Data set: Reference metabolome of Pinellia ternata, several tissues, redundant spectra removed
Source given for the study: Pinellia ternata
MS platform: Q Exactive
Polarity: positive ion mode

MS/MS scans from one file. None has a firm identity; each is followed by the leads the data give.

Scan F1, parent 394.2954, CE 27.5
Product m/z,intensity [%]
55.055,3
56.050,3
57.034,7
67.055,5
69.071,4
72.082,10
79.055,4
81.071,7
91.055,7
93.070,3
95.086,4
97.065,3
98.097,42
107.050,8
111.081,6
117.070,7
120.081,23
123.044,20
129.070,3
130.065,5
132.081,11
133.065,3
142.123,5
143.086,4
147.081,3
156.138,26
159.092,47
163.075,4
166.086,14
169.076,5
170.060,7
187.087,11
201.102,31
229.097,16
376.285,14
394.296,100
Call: Best ion formula, uncertain: C23H40NO4+. Estimated probability 0.58.
Assigned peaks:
394.296 = C23H40NO4+ precursor
376.285 = C23H38NO3+ loss of H2O
170.060 = C11H8NO+
166.086 = C9H12NO2+
163.075 = C10H11O2+
156.138 = C9H18NO+
147.081 = C10H11O+
143.086 = C11H11+
142.123 = C8H16NO+
133.065 = C9H9O+
132.081 = C9H10N+
130.065 = C9H8N+
129.070 = C10H9+
123.044 = C7H7O2+
120.081 = C8H10N+
117.070 = C9H9+
111.081 = C7H11O+
107.050 = C7H7O+
98.097 = C6H12N+
97.065 = C6H9O+
95.086 = C7H11+
93.070 = C7H9+
91.055 = C7H7+
81.071 = C6H9+
79.055 = C6H7+
72.082 = C4H10N+
69.071 = C5H9+
67.055 = C5H7+
57.034 = C3H5O+
56.050 = C3H6N+
55.055 = C4H7+

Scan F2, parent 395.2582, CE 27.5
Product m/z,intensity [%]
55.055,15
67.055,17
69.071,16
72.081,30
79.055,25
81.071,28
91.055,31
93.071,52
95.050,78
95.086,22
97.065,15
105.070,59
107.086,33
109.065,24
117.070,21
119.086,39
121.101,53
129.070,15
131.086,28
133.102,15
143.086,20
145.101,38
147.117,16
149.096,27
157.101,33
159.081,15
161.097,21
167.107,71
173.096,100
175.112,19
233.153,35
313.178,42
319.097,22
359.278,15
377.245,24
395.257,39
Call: Fragments with one fitting formula: 157.101 C12H13+, 149.096 C10H13O+, 147.117 C11H15+, 145.101 C11H13+, 143.086 C11H11+, 133.102 C10H13+, 131.086 C10H11+, 129.070 C10H9+, 121.101 C9H13+, 119.086 C9H11+, 117.070 C9H9+, 109.065 C7H9O+, 107.086 C8H11+, 105.070 C8H9+, 97.065 C6H9O+, 95.086 C7H11+, 95.050 C6H7O+, 93.071 C7H9+, 91.055 C7H7+, 72.081 C4H10N+. Often a marker: 91.055 (benzyl or tropylium); isomers are possible. No formula scored well. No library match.

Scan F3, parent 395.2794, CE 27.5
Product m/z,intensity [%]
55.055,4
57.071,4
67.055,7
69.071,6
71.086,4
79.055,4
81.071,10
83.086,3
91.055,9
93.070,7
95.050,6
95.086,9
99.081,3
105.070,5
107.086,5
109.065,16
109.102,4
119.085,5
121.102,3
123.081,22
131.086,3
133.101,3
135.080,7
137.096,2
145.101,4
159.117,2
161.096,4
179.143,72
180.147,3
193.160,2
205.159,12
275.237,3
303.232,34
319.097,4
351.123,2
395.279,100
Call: Ranked ion formulas (unconfirmed): C23H39O5+ 0.83. If C23H39O5+: assigned ions: 303.232 C20H31O2+, 205.159 C14H21O+, 179.143 C12H19O+, 161.096 C11H13O+, 145.101 C11H13+, 135.080 C9H11O+, 133.101 C10H13+, 131.086 C10H11+, 123.081 C8H11O+, 121.102 C9H13+, 119.085 C9H11+, 109.102 C8H13+, 109.065 C7H9O+, 107.086 C8H11+, 105.070 C8H9+, 95.086 C7H11+, 95.050 C6H7O+, 93.070 C7H9+, 91.055 C7H7+, 83.086 C6H11+, 81.071 C6H9+, 79.055 C6H7+, 71.086 C5H11+, 69.071 C5H9+, 67.055 C5H7+, 57.071 C4H9+, 55.055 C4H7+. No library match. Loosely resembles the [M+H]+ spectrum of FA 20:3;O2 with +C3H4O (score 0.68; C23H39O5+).

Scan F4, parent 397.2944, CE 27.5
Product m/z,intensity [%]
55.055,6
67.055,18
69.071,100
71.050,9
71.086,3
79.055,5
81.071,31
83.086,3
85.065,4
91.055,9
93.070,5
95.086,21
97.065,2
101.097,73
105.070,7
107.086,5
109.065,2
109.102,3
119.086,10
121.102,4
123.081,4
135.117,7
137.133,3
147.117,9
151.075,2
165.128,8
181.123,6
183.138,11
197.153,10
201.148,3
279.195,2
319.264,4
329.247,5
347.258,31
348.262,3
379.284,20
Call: C23H41O5+; most likely C23H40O5 as [M+H]+. No structure assigned. Estimated probability 0.79.
Assigned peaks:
379.284 = C23H39O4+ loss of H2O
347.258 = C22H35O3+ loss of CH6O2
329.247 = C22H33O2+ loss of CH8O3
319.264 = C21H35O2+ loss of C2H6O3
197.153 = C12H21O2+
183.138 = C11H19O2+
181.123 = C11H17O2+
165.128 = C11H17O+
147.117 = C11H15+
135.117 = C10H15+
121.102 = C9H13+
119.086 = C9H11+
107.086 = C8H11+
105.070 = C8H9+
101.097 = C6H13O+
95.086 = C7H11+
93.070 = C7H9+
91.055 = C7H7+
85.065 = C5H9O+
81.071 = C6H9+
79.055 = C6H7+
71.050 = C4H7O+
69.071 = C5H9+
67.055 = C5H7+
55.055 = C4H7+

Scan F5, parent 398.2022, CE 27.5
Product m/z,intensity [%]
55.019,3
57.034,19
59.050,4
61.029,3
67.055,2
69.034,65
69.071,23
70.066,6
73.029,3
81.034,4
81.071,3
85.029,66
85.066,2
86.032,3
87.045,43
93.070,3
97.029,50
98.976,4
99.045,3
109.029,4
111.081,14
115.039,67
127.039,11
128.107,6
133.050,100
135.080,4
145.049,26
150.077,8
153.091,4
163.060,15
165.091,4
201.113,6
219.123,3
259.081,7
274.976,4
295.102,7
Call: [M+NH4]+ of C16H28O10; a weak lead is 3-Methyl-3-butenyl apiosyl-(1->6)-glucoside, C=C(C)CCOC1OC(COC2OCC(O)(CO)C2O)C(O)C(O)C1O or something close to it. Estimated probability 0.51.
Assigned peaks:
295.102 = C11H19O9+ loss of C5H13NO
201.113 = C10H17O4+ loss of C6H15NO6
165.091 = C10H13O2+
163.060 = C6H11O5+
150.077 = C5H12NO4+
145.049 = C6H9O4+
133.050 = C5H9O4+
127.039 = C6H7O3+
115.039 = C5H7O3+
111.081 = C7H11O+
97.029 = C5H5O2+
87.045 = C4H7O2+
85.029 = C4H5O2+
81.034 = C5H5O+
69.071 = C5H9+
69.034 = C4H5O+
59.050 = C3H7O+
57.034 = C3H5O+
Possible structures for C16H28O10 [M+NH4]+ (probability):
3-Methyl-3-butenyl apiosyl-(1->6)-glucoside, C=C(C)CCOC1OC(COC2OCC(O)(CO)C2O)C(O)C(O)C1O 10%
something else 90%

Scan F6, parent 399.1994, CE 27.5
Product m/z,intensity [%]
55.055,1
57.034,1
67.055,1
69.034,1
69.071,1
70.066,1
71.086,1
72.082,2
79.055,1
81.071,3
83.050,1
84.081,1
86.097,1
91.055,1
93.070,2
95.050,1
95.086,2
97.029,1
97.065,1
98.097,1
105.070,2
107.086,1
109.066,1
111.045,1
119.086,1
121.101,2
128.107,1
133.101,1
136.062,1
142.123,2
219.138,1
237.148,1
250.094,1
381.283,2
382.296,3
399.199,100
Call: Losses from the precursor: C6H10O5 to 237.148. Fragments with one fitting formula: 142.123 C8H16NO+, 136.062 C5H6N5+, 133.101 C10H13+, 128.107 C7H14NO+, 121.101 C9H13+, 119.086 C9H11+, 111.045 C6H7O2+, 107.086 C8H11+, 105.070 C8H9+, 98.097 C6H12N+, 97.065 C6H9O+, 97.029 C5H5O2+, 95.086 C7H11+, 95.050 C6H7O+, 93.070 C7H9+, 86.097 C5H12N+, 84.081 C5H10N+, 83.050 C5H7O+. Often a marker: 136.062 (protonated adenine), 86.097 (leucine or isoleucine immonium), 84.081 (lysine or pipecolate immonium); isomers are possible. No formula scored well. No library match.

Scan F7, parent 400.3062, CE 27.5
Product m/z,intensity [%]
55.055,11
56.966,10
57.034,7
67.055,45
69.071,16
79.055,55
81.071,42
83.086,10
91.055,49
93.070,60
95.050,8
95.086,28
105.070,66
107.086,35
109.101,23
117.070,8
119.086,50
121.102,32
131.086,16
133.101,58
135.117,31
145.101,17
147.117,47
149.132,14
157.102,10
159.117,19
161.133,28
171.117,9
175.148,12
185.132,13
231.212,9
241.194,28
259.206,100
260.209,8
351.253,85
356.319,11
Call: C22H42NO5+; most likely C22H38O5 as [M+NH4]+. No structure assigned. Estimated probability 0.91.
Assigned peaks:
351.253 = C21H35O4+ loss of CH7NO
185.132 = C14H17+
175.148 = C13H19+
171.117 = C13H15+
161.133 = C12H17+
159.117 = C12H15+
157.102 = C12H13+
149.132 = C11H17+
147.117 = C11H15+
145.101 = C11H13+
135.117 = C10H15+
133.101 = C10H13+
131.086 = C10H11+
121.102 = C9H13+
119.086 = C9H11+
117.070 = C9H9+
109.101 = C8H13+
107.086 = C8H11+
105.070 = C8H9+
95.086 = C7H11+
95.050 = C6H7O+
93.070 = C7H9+
91.055 = C7H7+
83.086 = C6H11+
81.071 = C6H9+
79.055 = C6H7+
69.071 = C5H9+
67.055 = C5H7+
57.034 = C3H5O+
55.055 = C4H7+

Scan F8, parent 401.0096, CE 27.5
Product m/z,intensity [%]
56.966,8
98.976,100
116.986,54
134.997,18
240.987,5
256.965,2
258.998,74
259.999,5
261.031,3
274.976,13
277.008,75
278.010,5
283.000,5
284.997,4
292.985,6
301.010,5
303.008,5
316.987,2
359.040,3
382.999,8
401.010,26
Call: Likely calcium adduct ion: CaC13H15NO9S+. Estimated probability 0.72.

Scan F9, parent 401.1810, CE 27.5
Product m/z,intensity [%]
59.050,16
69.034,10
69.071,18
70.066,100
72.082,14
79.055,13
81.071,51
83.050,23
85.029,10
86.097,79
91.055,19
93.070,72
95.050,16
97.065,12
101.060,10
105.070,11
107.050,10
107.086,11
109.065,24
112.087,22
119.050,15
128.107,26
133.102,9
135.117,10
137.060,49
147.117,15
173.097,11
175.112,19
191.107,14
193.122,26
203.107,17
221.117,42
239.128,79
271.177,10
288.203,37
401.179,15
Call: Losses from the precursor: C6H10O5 to 239.128, C6H12O6 to 221.117. Fragments with one fitting formula: 147.117 C11H15+, 137.060 C8H9O2+, 135.117 C10H15+, 133.102 C10H13+, 128.107 C7H14NO+, 112.087 C5H10N3+, 109.065 C7H9O+, 107.086 C8H11+, 107.050 C7H7O+, 105.070 C8H9+, 101.060 C5H9O2+, 97.065 C6H9O+, 95.050 C6H7O+, 93.070 C7H9+, 91.055 C7H7+, 86.097 C5H12N+, 83.050 C5H7O+. Often a marker: 91.055 (benzyl or tropylium), 86.097 (leucine or isoleucine immonium); isomers are possible. No formula scored well. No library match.

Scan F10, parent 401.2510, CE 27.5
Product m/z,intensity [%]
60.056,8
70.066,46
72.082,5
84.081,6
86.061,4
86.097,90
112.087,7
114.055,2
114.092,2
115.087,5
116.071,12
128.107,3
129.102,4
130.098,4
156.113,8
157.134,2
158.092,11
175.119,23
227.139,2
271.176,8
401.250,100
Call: Best ion formula, uncertain: C17H33N6O5+. Estimated probability 0.57.
Assigned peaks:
401.250 = C17H33N6O5+ precursor
271.176 = C12H23N4O3+ loss of C5H10N2O2
175.119 = C6H15N4O2+
158.092 = C6H12N3O2+
156.113 = C7H14N3O+
130.098 = C5H12N3O+
116.071 = C5H10NO2+
115.087 = C5H11N2O+
112.087 = C5H10N3+
86.097 = C5H12N+
86.061 = C4H8NO+
84.081 = C5H10N+
72.082 = C4H10N+
70.066 = C4H8N+

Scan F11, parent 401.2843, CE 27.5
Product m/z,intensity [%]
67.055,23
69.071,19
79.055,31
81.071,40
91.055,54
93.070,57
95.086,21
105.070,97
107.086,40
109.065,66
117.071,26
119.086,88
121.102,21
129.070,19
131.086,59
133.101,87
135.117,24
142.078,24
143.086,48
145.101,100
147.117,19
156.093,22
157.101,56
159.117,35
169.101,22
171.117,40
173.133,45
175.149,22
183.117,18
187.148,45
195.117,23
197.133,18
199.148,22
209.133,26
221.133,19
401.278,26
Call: Ranked ion formulas (unconfirmed): C29H37O+ 0.88. If C29H37O+: fragment formulas: 221.133 C17H17+, 209.133 C16H17+, 199.148 C15H19+, 197.133 C15H17+, 195.117 C15H15+, 187.148 C14H19+, 183.117 C14H15+, 175.149 C13H19+, 173.133 C13H17+, 171.117 C13H15+, 169.101 C13H13+, 159.117 C12H15+, 157.101 C12H13+, 147.117 C11H15+, 145.101 C11H13+, 143.086 C11H11+, 135.117 C10H15+, 133.101 C10H13+, 131.086 C10H11+, 129.070 C10H9+, 121.102 C9H13+, 119.086 C9H11+, 117.071 C9H9+, 109.065 C7H9O+, 107.086 C8H11+, 105.070 C8H9+, 95.086 C7H11+, 93.070 C7H9+, 91.055 C7H7+, 81.071 C6H9+, 79.055 C6H7+, 69.071 C5H9+, 67.055 C5H7+. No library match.

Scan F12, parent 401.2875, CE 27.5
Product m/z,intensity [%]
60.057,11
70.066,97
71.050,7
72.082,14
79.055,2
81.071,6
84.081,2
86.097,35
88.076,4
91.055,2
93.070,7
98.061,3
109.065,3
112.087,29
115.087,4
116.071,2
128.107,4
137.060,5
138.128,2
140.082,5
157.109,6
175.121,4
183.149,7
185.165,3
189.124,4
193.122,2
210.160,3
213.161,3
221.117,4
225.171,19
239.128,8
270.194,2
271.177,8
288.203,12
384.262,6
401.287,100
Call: [M+H]+ of C18H36N6O4; a weak lead is Arg-Ile-Ile, CCC(C)C(NC(=O)C(NC(=O)C(N)CCCN=C(N)N)C(C)CC)C(=O)O or something close to it. Class: Polypeptides. Estimated probability 0.52.
Assigned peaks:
401.287 = C18H37N6O4+ precursor
384.262 = C18H34N5O4+ loss of NH3
288.203 = C12H26N5O3+ loss of C6H11NO
271.177 = C12H23N4O3+ loss of C6H14N2O
239.128 = C13H19O4+ loss of C5H18N6
225.171 = C11H21N4O+ loss of C7H16N2O3
183.149 = C10H19N2O+
157.109 = C6H13N4O+
140.082 = C6H10N3O+
137.060 = C8H9O2+
128.107 = C7H14NO+
115.087 = C5H11N2O+
112.087 = C5H10N3+
93.070 = C7H9+
86.097 = C5H12N+
81.071 = C6H9+
72.082 = C4H10N+
71.050 = C4H7O+
70.066 = C4H8N+
Possible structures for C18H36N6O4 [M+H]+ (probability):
Arg-Ile-Ile, CCC(C)C(NC(=O)C(NC(=O)C(N)CCCN=C(N)N)C(C)CC)C(=O)O 10%
Arg-Leu-Leu, CC(C)CC(NC(=O)C(CC(C)C)NC(=O)C(N)CCCN=C(N)N)C(=O)O 5%
Arg-Leu-Ile, CCC(C)C(NC(=O)C(CC(C)C)NC(=O)C(N)CCCN=C(N)N)C(=O)O 4%
something else 81%

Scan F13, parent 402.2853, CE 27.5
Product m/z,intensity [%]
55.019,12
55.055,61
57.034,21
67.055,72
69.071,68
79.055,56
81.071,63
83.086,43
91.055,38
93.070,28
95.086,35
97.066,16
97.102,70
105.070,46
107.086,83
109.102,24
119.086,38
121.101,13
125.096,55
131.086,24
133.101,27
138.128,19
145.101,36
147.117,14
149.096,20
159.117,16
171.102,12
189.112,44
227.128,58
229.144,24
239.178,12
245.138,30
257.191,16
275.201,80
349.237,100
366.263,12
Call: A weak lead: MG 18:3;O2, C21H36O6, [M+NH4]+. Estimated probability 0.54.
Assigned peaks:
349.237 = C21H33O4+ loss of 2 H2O + NH3
275.201 = C18H27O2+ loss of C3H13NO4
257.191 = C18H25O+ loss of C3H15NO5
245.138 = C12H21O5+ loss of C9H19NO
229.144 = C12H21O4+ loss of C9H19NO2
227.128 = C12H19O4+ loss of C9H21NO2
189.112 = C9H17O4+
171.102 = C9H15O3+
159.117 = C12H15+
149.096 = C10H13O+
147.117 = C11H15+
145.101 = C11H13+
133.101 = C10H13+
131.086 = C10H11+
125.096 = C8H13O+
121.101 = C9H13+
119.086 = C9H11+
109.102 = C8H13+
107.086 = C8H11+
105.070 = C8H9+
97.102 = C7H13+
97.066 = C6H9O+
95.086 = C7H11+
93.070 = C7H9+
91.055 = C7H7+
83.086 = C6H11+
81.071 = C6H9+
79.055 = C6H7+
69.071 = C5H9+
67.055 = C5H7+
57.034 = C3H5O+
55.055 = C4H7+
55.019 = C3H3O+

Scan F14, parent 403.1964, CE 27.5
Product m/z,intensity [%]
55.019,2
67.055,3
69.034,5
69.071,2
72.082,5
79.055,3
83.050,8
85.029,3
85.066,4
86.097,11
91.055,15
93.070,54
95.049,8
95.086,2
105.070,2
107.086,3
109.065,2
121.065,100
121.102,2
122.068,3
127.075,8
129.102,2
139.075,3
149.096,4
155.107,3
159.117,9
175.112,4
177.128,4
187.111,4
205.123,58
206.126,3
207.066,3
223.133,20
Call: Losses from the precursor: C6H12O6 to 223.133. Fragments with one fitting formula: 159.117 C12H15+, 127.075 C7H11O2+, 121.065 C8H9O+, 95.049 C6H7O+, 93.070 C7H9+, 91.055 C7H7+, 86.097 C5H12N+. No formula scored well. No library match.

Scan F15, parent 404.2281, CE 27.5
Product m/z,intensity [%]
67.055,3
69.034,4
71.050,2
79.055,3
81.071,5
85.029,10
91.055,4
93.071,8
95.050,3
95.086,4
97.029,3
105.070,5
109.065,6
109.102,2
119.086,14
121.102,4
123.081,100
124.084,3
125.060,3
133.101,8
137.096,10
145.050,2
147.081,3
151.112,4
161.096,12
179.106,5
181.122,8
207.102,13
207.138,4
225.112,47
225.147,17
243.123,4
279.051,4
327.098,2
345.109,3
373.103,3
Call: Ranked ion formulas (unconfirmed): C19H34NO8+ 0.75. If right, neutral C19H30O8, [M+NH4]+. If C19H34NO8+: assigned ions: 225.112 C12H17O4+, 207.102 C12H15O3+, 181.122 C11H17O2+, 179.106 C11H15O2+, 161.096 C11H13O+, 151.112 C10H15O+, 137.096 C9H13O+, 133.101 C10H13+, 123.081 C8H11O+, 121.102 C9H13+, 119.086 C9H11+, 109.065 C7H9O+, 105.070 C8H9+, 93.071 C7H9+, 91.055 C7H7+, 85.029 C4H5O2+, 81.071 C6H9+, 69.034 C4H5O+. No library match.
